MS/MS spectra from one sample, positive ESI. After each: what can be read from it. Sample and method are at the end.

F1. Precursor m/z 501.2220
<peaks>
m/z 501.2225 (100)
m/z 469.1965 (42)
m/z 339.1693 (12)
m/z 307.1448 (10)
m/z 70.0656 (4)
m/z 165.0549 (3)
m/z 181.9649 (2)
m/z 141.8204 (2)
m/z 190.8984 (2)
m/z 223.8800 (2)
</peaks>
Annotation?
C26H33N2O8+; most likely C26H32N2O8 as [M+H]+. No structure assigned. This scan alone may not settle the call. (p = 0.81). Retention time: 124 s.

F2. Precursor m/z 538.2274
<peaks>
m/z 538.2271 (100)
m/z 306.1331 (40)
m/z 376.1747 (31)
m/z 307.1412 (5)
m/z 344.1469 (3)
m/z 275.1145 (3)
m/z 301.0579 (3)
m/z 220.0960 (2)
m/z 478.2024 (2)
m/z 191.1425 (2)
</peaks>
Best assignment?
C26H36NO11+; most likely C26H35NO11 as [M+H]+. No structure assigned. (p = 0.73). Retention time: 125 s.
Chance of each structure for C26H35NO11 [M+H]+: C=CC1C(OC2OC(CO)C(O)C(O)C2O)OC=C(C(=O)OC)C1C=CC1=CC=CN(CCCC(=O)O)C1, p=35%; 6-O-Methyldeacetylisoipecoside, C=CC1C(OC2OC(CO)C(O)C(O)C2O)OC=C(C(=O)OC)C1CC1NCCc2cc(OC)c(O)cc21, p=5%; C=CC1C(OC2OC(CO)C(O)C(O)C2O)OC=C(C(=O)OC)C1CC1NCCc2cc(O)c(OC)cc21, p=3%; none of these, p=57%

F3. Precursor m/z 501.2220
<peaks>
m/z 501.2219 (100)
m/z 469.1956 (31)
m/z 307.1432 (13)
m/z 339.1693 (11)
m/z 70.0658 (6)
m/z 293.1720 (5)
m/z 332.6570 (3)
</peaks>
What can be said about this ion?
C26H33N2O8+; most likely C26H32N2O8 as [M+H]+. No structure assigned. This scan alone may not settle the call. (p = 0.84). Retention time: 125 s.

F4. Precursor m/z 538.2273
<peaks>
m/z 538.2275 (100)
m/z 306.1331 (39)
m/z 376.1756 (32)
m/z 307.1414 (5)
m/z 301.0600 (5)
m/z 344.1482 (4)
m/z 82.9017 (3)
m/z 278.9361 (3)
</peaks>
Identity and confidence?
C26H36NO11+; most likely C26H35NO11 as [M+H]+. No structure assigned. (p = 0.72). Retention time: 126 s.
Chance of each structure for C26H35NO11 [M+H]+: C=CC1C(OC2OC(CO)C(O)C(O)C2O)OC=C(C(=O)OC)C1C=CC1=CC=CN(CCCC(=O)O)C1, p=35%; 6-O-Methyldeacetylisoipecoside, C=CC1C(OC2OC(CO)C(O)C(O)C2O)OC=C(C(=O)OC)C1CC1NCCc2cc(OC)c(O)cc21, p=5%; C=CC1C(OC2OC(CO)C(O)C(O)C2O)OC=C(C(=O)OC)C1CC1NCCc2cc(O)c(OC)cc21, p=3%; none of these, p=57%

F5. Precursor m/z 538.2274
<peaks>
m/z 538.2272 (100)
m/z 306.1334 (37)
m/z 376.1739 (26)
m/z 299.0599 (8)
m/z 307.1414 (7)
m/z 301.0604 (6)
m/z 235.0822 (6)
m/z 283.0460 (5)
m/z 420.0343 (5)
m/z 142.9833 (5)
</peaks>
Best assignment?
Ion formula probably C26H36NO11+. (p = 0.73). Retention time: 126 s.
Chance of each structure for C26H35NO11 [M+H]+: C=CC1C(OC2OC(CO)C(O)C(O)C2O)OC=C(C(=O)OC)C1C=CC1=CC=CN(CCCC(=O)O)C1, p=33%; 6-O-Methyldeacetylisoipecoside, C=CC1C(OC2OC(CO)C(O)C(O)C2O)OC=C(C(=O)OC)C1CC1NCCc2cc(OC)c(O)cc21, p=5%; C=CC1C(OC2OC(CO)C(O)C(O)C2O)OC=C(C(=O)OC)C1CC1NCCc2cc(O)c(OC)cc21, p=3%; none of these, p=59%

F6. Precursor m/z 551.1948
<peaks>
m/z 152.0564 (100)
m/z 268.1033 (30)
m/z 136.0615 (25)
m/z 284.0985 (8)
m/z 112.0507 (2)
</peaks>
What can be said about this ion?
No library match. No formula scored well. Retention time: 137 s.

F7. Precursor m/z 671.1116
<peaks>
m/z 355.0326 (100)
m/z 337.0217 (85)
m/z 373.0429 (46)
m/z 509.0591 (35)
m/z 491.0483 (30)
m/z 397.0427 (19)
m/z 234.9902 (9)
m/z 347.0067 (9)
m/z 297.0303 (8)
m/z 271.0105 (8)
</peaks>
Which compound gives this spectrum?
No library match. No formula scored well. Losses from the precursor: C6H10O5 to 509.0591, C6H12O6 to 491.0483. Retention time: 180 s.

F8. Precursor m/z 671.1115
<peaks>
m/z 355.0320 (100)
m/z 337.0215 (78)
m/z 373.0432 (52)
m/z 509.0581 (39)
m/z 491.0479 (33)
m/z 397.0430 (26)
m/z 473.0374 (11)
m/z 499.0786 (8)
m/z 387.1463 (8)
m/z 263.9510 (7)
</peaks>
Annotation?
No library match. No formula scored well. Losses from the precursor: C6H10O5 to 509.0581, C6H12O6 to 491.0479. Retention time: 181 s.

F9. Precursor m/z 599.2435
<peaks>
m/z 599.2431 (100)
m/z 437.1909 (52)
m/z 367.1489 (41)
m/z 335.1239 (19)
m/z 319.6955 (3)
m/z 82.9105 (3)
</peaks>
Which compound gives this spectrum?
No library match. Ranked ion formulas (unconfirmed): C27H39N2O13+ (84% of fragment height). Losses from the precursor: C6H10O5 to 437.1909. Retention time: 181 s.

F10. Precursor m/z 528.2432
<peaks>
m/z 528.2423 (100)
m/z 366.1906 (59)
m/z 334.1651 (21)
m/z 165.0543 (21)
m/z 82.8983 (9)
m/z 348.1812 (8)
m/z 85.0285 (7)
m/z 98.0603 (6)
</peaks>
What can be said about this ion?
C25H38NO11+; most likely C25H37NO11 as [M+H]+. No structure assigned. This scan alone may not settle the call. (p = 0.80). Retention time: 181 s.

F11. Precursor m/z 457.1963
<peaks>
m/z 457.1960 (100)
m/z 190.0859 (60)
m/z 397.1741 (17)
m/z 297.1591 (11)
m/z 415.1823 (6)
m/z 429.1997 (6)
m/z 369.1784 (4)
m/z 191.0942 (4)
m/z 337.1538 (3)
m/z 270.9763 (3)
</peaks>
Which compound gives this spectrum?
C24H29N2O7+; most likely C24H28N2O7 as [M+H]+. No structure assigned. (p = 0.84). Retention time: 185 s.

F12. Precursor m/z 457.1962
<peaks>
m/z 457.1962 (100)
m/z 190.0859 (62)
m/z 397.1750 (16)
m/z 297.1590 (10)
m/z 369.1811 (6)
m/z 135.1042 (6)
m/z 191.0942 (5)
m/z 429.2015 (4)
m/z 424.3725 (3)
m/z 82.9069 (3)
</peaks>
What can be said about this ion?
C24H29N2O7+; most likely C24H28N2O7 as [M+H]+. No structure assigned. (p = 0.84). Retention time: 185 s.

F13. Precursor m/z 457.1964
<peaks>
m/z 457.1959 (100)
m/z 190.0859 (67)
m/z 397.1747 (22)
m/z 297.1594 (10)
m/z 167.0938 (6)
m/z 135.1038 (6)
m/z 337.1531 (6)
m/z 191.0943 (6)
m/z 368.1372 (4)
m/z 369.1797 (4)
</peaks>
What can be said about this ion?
C24H29N2O7+; most likely C24H28N2O7 as [M+H]+. No structure assigned. (p = 0.85). Retention time: 186 s.

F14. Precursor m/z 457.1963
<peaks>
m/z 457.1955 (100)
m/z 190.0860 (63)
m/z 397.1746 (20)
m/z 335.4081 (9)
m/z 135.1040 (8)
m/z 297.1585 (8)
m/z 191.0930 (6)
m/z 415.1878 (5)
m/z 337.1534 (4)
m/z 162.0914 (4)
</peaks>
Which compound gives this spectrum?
C24H29N2O7+; most likely C24H28N2O7 as [M+H]+. No structure assigned. (p = 0.84). Retention time: 187 s.

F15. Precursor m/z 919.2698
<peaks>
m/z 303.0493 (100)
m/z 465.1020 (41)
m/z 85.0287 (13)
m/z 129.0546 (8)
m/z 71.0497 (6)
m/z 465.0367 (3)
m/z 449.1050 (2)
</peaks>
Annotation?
Tentatively CC1OC(OCC2OC(OC3C(Oc4c(-c5ccc(O)c(O)c5)oc5cc(OC6OC(C)C(O)C(O)C6O)cc(O)c5c4=O)OC(CO)C(O)C3O)C(O)C(O)C2O)C(O)C(O)C1O or a related isomer (C39H50O25, [M+H]+). Likely class: Flavonoids. (p = 0.53). Retention time: 187 s.
Chance of each structure for C39H50O25 [M+H]+: CC1OC(OCC2OC(Oc3c(-c4ccc(O)c(O)c4)oc4cc(OC5OC(CO)C(O)C(O)C5O)cc(O)c4c3=O)C(OC3OC(C)C(O)C(O)C3O)C(O)C2O)C(O)C(O)C1O, p=24%; Quercetin 3-(glucosyl-(1->4)-rhamnoside) 7-rutinoside, CC1OC(OCC2OC(Oc3cc(O)c4c(=O)c(OC5OC(C)C(OC6OC(CO)C(O)C(O)C6O)C(O)C5O)c(-c5ccc(O)c(O)c5)oc4c3)C(O)C(O)C2O)C(O)C(O)C1O, p=14%; CC1OC(OCC2OC(OC3C(Oc4c(-c5ccc(O)c(O)c5)oc5cc(OC6OC(C)C(O)C(O)C6O)cc(O)c5c4=O)OC(CO)C(O)C3O)C(O)C(O)C2O)C(O)C(O)C1O, p=6%; none of these, p=56%

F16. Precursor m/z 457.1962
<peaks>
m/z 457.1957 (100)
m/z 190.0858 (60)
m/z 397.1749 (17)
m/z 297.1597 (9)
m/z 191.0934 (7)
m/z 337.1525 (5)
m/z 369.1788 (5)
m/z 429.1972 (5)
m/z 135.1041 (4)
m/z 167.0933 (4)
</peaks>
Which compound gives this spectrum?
C24H29N2O7+; most likely C24H28N2O7 as [M+H]+. No structure assigned. (p = 0.85). Retention time: 187 s.

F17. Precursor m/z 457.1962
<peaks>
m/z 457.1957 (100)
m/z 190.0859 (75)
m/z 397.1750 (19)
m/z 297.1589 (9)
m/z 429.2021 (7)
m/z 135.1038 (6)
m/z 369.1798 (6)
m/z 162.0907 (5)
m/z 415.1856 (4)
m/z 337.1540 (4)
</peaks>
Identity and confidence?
C24H29N2O7+; most likely C24H28N2O7 as [M+H]+. No structure assigned. (p = 0.86). Retention time: 188 s.

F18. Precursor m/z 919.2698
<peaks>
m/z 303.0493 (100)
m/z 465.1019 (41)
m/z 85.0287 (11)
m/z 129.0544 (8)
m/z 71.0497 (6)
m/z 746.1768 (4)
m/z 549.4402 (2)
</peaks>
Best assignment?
Tentatively CC1OC(OCC2OC(OC3C(Oc4c(-c5ccc(O)c(O)c5)oc5cc(OC6OC(C)C(O)C(O)C6O)cc(O)c5c4=O)OC(CO)C(O)C3O)C(O)C(O)C2O)C(O)C(O)C1O or a related isomer (C39H50O25, [M+H]+). Likely class: Flavonoids. (p = 0.53). Retention time: 188 s.
Chance of each structure for C39H50O25 [M+H]+: CC1OC(OCC2OC(Oc3c(-c4ccc(O)c(O)c4)oc4cc(OC5OC(CO)C(O)C(O)C5O)cc(O)c4c3=O)C(OC3OC(C)C(O)C(O)C3O)C(O)C2O)C(O)C(O)C1O, p=24%; Quercetin 3-(glucosyl-(1->4)-rhamnoside) 7-rutinoside, CC1OC(OCC2OC(Oc3cc(O)c4c(=O)c(OC5OC(C)C(OC6OC(CO)C(O)C(O)C6O)C(O)C5O)c(-c5ccc(O)c(O)c5)oc4c3)C(O)C(O)C2O)C(O)C(O)C1O, p=14%; CC1OC(OCC2OC(OC3C(Oc4c(-c5ccc(O)c(O)c5)oc5cc(OC6OC(C)C(O)C(O)C6O)cc(O)c5c4=O)OC(CO)C(O)C3O)C(O)C(O)C2O)C(O)C(O)C1O, p=6%; none of these, p=56%

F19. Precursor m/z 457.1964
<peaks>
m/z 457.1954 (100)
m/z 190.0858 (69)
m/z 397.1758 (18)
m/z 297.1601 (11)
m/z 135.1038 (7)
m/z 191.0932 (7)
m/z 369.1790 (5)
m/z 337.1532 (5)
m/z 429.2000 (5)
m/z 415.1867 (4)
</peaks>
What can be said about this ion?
C24H29N2O7+; most likely C24H28N2O7 as [M+H]+. No structure assigned. (p = 0.85). Retention time: 189 s.

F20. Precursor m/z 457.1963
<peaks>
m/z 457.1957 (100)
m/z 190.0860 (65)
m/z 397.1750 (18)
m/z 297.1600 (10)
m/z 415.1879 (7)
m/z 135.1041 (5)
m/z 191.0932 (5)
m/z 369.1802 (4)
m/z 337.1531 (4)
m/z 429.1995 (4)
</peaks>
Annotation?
C24H29N2O7+; most likely C24H28N2O7 as [M+H]+. No structure assigned. (p = 0.86). Retention time: 189 s.

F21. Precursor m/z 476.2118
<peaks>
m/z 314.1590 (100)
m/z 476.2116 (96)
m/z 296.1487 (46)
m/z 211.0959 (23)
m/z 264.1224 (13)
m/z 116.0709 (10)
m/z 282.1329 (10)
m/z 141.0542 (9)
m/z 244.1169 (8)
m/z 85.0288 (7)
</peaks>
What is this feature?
Ion formula probably C21H34NO11+. This scan alone may not settle the call. (p = 0.73). Retention time: 190 s.

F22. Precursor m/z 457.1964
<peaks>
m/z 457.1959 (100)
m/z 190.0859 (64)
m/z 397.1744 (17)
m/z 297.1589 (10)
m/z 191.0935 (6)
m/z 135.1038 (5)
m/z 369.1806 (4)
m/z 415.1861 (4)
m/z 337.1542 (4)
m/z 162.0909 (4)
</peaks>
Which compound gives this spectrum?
C24H29N2O7+; most likely C24H28N2O7 as [M+H]+. No structure assigned. (p = 0.86). Retention time: 190 s.

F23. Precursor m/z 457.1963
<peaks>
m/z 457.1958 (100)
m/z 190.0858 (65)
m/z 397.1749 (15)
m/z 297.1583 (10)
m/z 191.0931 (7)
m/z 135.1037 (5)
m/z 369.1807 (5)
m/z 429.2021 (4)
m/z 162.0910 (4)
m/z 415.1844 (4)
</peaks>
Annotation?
C24H29N2O7+; most likely C24H28N2O7 as [M+H]+. No structure assigned. (p = 0.86). Retention time: 191 s.

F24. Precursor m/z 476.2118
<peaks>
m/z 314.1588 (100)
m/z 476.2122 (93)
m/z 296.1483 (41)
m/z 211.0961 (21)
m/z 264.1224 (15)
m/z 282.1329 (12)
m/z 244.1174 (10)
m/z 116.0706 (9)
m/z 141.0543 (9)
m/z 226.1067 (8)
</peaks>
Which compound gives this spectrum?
Ion formula probably C21H34NO11+. This scan alone may not settle the call. (p = 0.82). Retention time: 191 s.

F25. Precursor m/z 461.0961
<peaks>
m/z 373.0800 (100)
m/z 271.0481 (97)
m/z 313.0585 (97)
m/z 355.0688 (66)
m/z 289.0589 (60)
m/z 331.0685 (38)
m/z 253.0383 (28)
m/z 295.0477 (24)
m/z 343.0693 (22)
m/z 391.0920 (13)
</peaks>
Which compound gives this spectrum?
Likely metal adduct ion. (p = 0.74). Retention time: 191 s.

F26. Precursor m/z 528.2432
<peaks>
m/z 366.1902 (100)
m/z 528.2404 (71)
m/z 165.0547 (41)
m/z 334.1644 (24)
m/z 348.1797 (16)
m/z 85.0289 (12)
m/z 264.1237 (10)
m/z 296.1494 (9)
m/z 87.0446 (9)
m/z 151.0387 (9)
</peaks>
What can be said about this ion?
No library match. No formula scored well. Losses from the precursor: C6H10O5 to 366.1902, C6H12O6 to 348.1797. Small ions: 87.0446 C4H7O2+, 85.0289 C4H5O2+. Retention time: 191 s.

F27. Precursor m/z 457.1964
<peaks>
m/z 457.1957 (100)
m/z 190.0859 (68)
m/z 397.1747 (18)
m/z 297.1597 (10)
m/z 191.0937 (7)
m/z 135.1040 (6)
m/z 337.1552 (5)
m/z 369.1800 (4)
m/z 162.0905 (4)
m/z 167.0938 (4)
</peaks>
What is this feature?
C24H29N2O7+; most likely C24H28N2O7 as [M+H]+. No structure assigned. (p = 0.86). Retention time: 191 s.

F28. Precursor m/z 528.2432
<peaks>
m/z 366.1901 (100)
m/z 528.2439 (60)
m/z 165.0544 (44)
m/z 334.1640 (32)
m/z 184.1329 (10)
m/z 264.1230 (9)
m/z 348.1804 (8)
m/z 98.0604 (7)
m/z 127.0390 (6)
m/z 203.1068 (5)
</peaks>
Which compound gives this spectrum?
C25H38NO11+; most likely C25H37NO11 as [M+H]+. No structure assigned. (p = 0.89). Retention time: 192 s.
Chance of each structure for C25H37NO11 [M+H]+: C=CC1C(OC2OC(CO)C(O)C(O)C2O)OC=C(C(=O)OC)C1C=CC1CCCN1CCCC(=O)O (in silico), p=12%; none of these, p=88%

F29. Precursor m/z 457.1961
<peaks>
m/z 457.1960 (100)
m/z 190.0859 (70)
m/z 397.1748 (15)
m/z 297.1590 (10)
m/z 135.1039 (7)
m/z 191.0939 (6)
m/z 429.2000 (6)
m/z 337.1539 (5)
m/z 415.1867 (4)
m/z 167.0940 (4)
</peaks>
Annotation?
C24H29N2O7+; most likely C24H28N2O7 as [M+H]+. No structure assigned. (p = 0.86). Retention time: 192 s.

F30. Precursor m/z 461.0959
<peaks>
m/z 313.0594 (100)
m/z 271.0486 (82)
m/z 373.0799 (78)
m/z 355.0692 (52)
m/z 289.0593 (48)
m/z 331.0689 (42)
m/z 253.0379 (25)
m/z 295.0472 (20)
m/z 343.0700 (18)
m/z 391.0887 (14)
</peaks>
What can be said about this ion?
Likely metal adduct ion. (p = 0.74). Retention time: 193 s.

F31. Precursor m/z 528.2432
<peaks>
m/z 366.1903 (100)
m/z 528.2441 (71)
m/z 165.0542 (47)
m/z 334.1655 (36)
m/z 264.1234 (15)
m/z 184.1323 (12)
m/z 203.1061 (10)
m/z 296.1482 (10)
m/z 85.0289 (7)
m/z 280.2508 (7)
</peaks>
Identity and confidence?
C25H38NO11+; most likely C25H37NO11 as [M+H]+. No structure assigned. (p = 0.88). Retention time: 193 s.
Chance of each structure for C25H37NO11 [M+H]+: C=CC1C(OC2OC(CO)C(O)C(O)C2O)OC=C(C(=O)OC)C1C=CC1CCCN1CCCC(=O)O (in silico), p=12%; none of these, p=88%

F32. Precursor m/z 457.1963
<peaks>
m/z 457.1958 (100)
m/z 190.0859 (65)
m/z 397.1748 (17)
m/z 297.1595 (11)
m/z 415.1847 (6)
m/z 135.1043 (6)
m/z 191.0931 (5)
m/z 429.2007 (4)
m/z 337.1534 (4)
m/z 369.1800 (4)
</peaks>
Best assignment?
C24H29N2O7+; most likely C24H28N2O7 as [M+H]+. No structure assigned. (p = 0.86). Retention time: 193 s.

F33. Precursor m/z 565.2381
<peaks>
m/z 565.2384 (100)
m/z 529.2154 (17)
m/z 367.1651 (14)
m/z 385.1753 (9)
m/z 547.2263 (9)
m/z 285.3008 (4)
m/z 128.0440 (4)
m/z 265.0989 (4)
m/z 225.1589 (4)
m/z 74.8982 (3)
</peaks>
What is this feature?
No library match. No formula scored well. Losses from the precursor: H2O to 547.2263, C6H12O6 to 385.1753. Retention time: 194 s.

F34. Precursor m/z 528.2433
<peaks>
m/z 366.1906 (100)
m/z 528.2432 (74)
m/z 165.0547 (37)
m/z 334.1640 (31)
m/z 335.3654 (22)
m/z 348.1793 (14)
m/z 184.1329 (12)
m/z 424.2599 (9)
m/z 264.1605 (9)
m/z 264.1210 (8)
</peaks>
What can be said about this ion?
C25H38NO11+; most likely C25H37NO11 as [M+H]+. No structure assigned. This scan alone may not settle the call. (p = 0.84). Retention time: 194 s.
Chance of each structure for C25H37NO11 [M+H]+: C=CC1C(OC2OC(CO)C(O)C(O)C2O)OC=C(C(=O)OC)C1C=CC1CCCN1CCCC(=O)O (in silico), p=10%; none of these, p=90%

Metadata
Organism: Catharanthus roseus
Acquired on: Orbitrap Fusion
Setting: botanical garden, adult live plants
Material: leaf
Study: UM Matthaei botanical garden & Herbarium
